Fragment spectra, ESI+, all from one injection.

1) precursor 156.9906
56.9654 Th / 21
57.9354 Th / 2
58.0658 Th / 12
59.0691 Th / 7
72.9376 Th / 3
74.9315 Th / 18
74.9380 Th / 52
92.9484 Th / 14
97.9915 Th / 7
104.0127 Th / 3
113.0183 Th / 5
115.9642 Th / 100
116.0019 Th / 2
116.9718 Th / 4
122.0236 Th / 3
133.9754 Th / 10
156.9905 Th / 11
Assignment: Likely inorganic or metal-containing ion. (p = 0.80). It comes off at 85.2 min.

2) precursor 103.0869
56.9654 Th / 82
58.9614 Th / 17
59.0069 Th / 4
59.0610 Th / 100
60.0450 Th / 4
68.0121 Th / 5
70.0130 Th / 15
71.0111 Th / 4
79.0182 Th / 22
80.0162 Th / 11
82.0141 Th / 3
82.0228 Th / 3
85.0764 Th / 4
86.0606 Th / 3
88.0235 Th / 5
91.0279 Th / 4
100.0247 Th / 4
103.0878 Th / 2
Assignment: Ion formula probably C4H11N2O+. This spectrum alone may not be enough to confirm it. Much of the strong signal is not assigned to this ion. It comes off at 85.3 min.

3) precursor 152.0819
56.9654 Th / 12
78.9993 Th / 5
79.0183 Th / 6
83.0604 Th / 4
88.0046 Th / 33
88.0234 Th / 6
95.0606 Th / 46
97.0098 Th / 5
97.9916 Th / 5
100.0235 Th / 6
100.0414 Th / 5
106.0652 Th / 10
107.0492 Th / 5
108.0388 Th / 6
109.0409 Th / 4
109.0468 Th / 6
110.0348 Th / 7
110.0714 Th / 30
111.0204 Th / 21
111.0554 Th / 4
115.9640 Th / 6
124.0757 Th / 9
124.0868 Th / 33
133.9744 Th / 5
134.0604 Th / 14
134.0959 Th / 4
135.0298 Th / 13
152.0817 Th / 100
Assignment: Ion formula probably C7H10N3O+. (p = 0.75). It comes off at 85.3 min.
Peak formulas, by exact mass: 79.0183 C5H3O+ (loss of C2H7N3); 83.0604 C4H7N2+ (loss of C3H3NO); 95.0606 C5H7N2+ (loss of C2H3NO); 110.0348 C4H4N3O+ (loss of C3H6); 110.0714 C5H8N3+ (loss of C2H2O); 111.0554 C5H7N2O+ (loss of C2H3N); 124.0868 C6H10N3+ (loss of CO); 152.0817 C7H10N3O+ (precursor)

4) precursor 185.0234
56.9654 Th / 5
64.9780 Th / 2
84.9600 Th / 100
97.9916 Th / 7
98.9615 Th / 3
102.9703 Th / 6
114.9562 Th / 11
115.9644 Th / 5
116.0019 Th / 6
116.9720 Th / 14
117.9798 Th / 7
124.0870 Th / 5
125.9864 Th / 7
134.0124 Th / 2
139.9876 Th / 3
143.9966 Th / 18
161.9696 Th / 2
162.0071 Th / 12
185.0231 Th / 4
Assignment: Likely calcium adduct ion: CaC5H9N2O3+. (p = 0.93). It comes off at 85.3 min.

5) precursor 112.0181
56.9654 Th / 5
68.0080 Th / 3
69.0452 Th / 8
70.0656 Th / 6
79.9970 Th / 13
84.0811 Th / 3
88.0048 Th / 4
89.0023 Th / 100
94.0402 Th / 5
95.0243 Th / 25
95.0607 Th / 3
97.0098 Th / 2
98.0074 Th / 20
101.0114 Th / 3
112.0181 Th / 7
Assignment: Unknown. It comes off at 85.3 min.

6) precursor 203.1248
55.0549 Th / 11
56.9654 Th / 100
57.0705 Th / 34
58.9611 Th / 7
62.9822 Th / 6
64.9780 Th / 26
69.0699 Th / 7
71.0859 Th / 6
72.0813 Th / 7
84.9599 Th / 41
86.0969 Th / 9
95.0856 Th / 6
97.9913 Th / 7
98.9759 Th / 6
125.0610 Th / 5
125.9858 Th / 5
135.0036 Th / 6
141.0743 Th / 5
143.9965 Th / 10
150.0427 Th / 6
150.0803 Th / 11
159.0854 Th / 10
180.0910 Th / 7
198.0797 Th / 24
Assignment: No confident match or formula. It comes off at 85.3 min.

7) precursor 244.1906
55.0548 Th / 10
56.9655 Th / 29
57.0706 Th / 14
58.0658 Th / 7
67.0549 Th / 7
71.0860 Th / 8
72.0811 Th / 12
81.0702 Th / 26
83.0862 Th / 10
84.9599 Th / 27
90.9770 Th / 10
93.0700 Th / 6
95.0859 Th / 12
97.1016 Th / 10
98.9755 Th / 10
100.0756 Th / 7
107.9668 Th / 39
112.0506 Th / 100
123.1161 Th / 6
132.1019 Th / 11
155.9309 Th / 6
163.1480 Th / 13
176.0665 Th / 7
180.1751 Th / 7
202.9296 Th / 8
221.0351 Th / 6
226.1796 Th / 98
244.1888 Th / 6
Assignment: Ion formula C13H26NO3+; adduct and structure open. It comes off at 85.4 min.

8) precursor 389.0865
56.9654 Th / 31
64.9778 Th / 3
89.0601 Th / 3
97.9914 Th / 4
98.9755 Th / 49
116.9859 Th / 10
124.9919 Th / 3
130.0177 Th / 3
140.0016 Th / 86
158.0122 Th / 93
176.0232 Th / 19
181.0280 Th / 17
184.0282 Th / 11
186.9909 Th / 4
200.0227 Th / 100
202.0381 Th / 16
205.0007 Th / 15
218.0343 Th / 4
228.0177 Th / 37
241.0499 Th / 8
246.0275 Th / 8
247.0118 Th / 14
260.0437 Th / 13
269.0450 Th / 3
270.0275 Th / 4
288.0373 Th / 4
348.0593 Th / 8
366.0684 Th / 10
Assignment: Likely calcium adduct ion: CaC13H21N2O9+. (p = 0.54). It comes off at 85.5 min.

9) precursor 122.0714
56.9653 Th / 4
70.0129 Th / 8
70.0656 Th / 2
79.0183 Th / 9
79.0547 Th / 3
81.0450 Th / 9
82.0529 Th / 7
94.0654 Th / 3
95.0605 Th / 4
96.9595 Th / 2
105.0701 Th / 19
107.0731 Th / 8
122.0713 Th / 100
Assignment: Ion formula probably C6H8N3+. This spectrum alone may not be enough to confirm it. It comes off at 85.5 min.

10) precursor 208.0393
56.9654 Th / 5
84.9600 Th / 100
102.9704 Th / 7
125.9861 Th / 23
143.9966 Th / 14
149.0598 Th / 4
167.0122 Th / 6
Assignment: Likely inorganic or metal-containing ion. (p = 0.80). It comes off at 85.5 min.

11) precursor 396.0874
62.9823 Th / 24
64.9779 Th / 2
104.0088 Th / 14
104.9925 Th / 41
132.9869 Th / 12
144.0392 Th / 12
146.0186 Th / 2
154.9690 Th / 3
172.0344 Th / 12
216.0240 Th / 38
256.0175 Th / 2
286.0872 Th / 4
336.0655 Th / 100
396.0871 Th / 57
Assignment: Neutral losses: C2H4O2 to 336.0655, C6H12O6 to 216.0240. It comes off at 85.5 min.

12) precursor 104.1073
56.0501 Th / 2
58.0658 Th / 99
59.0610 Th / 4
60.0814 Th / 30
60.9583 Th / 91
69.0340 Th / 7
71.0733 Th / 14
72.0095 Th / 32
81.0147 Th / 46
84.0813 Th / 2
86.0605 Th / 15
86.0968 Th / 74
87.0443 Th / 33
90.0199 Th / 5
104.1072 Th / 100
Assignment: Ion formula C5H14NO+; adduct and structure open. It comes off at 85.5 min.

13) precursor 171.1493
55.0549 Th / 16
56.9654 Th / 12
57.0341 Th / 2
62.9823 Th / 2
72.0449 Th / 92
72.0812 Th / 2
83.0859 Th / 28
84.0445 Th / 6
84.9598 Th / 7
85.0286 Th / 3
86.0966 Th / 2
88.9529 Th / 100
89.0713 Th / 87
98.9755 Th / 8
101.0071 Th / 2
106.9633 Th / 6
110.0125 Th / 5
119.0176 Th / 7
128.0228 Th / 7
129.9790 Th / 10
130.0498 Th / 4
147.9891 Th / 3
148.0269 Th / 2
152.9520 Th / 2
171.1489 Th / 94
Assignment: [M+H]+ of C9H18N2O; best candidate, uncertain: 3-Cyclohexyl-1,1-dimethylurea, CN(C)C(=O)NC1CCCCC1. (p = 0.56). It comes off at 85.5 min.
Chance of each structure for C9H18N2O [M+H]+: 0.56 3-Cyclohexyl-1,1-dimethylurea, CN(C)C(=O)NC1CCCCC1; 0.44 none of these
Peak formulas, by exact mass: 55.0549 C4H7+; 72.0449 C3H6NO+ (loss of C6H13N); 83.0859 C6H11+ (loss of C3H8N2O); 84.0445 C4H6NO+ (loss of C5H13N); 89.0713 C3H9N2O+ (loss of C6H10); 171.1489 C9H19N2O+ (precursor)

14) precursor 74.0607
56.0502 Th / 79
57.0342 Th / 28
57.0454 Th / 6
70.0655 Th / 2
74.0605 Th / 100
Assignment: Ion formula probably C3H8NO+. (p = 0.89). It comes off at 85.6 min.
Chance of each structure for C3H7NO [M+H]+: 0.15 2-aminoprop-2-en-1-ol, C=C(N)CO; 0.11 N-Methylacetamide, CNC(C)=O; 0.09 Propanamide, CCC(N)=O; 0.08 3-aminoprop-2-en-1-ol, NC=CCO; 0.07 Aminoacetone, CC(=O)CN; 0.50 none of these
Peak formulas, by exact mass: 56.0502 C3H6N+ (loss of H2O); 57.0342 C3H5O+ (loss of NH3); 74.0605 C3H8NO+ (precursor)

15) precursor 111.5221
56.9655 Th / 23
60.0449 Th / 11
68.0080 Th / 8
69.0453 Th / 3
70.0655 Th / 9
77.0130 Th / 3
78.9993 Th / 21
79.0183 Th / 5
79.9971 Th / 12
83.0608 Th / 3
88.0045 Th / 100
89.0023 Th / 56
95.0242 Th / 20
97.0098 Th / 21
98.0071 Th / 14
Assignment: Unassigned. It comes off at 85.6 min.

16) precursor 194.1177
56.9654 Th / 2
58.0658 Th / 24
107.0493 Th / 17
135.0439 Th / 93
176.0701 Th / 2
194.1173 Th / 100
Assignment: [M]+ of C11H16NO2; best candidate, uncertain: (4-carboxyphenyl)methyl-trimethylazanium, C[N+](C)(C)Cc1ccc(C(=O)O)cc1. (p = 0.58). It comes off at 85.6 min.
Chance of each structure for C11H16NO2 [M]+: 0.58 (4-carboxyphenyl)methyl-trimethylazanium, C[N+](C)(C)Cc1ccc(C(=O)O)cc1; 0.06 (3-carboxyphenyl)methyl-trimethylazanium, C[N+](C)(C)Cc1cccc(C(=O)O)c1; 0.36 none of these
Peak formulas, by exact mass: 58.0658 C3H8N+; 107.0493 C7H7O+ (loss of C4H9NO); 135.0439 C8H7O2+ (loss of C3H9N); 194.1173 C11H16NO2+ (precursor)

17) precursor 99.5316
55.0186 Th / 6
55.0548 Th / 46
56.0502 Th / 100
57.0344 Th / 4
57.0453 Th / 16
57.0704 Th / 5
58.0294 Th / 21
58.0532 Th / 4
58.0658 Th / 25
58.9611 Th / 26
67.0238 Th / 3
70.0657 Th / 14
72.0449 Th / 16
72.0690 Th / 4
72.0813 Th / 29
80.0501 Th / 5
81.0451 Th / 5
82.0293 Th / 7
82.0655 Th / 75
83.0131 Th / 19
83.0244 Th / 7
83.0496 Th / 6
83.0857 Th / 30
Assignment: No confident match or formula. It comes off at 85.6 min.

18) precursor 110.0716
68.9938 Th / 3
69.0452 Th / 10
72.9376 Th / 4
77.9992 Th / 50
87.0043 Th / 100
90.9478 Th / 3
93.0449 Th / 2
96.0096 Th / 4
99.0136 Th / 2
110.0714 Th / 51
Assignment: Likely formula C5H7N3 ([M+H]+, ion C5H8N3+). Much of the strong signal is not assigned to this ion. It comes off at 85.6 min.

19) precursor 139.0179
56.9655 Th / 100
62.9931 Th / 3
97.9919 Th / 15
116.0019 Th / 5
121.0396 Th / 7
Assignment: Likely calcium adduct ion: CaC4H7N2O+. A better scan would help confirm this. (p = 0.90). It comes off at 85.6 min.

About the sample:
MS platform: Q Exactive Plus
Study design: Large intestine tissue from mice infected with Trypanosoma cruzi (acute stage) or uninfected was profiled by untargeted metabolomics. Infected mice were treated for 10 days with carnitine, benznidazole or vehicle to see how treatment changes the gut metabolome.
Run type: blank
Method: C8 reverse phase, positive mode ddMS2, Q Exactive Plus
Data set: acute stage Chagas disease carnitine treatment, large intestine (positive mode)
Keywords: Chagas disease, Trypanosoma cruzi, carnitine, acute stage, benznidazole
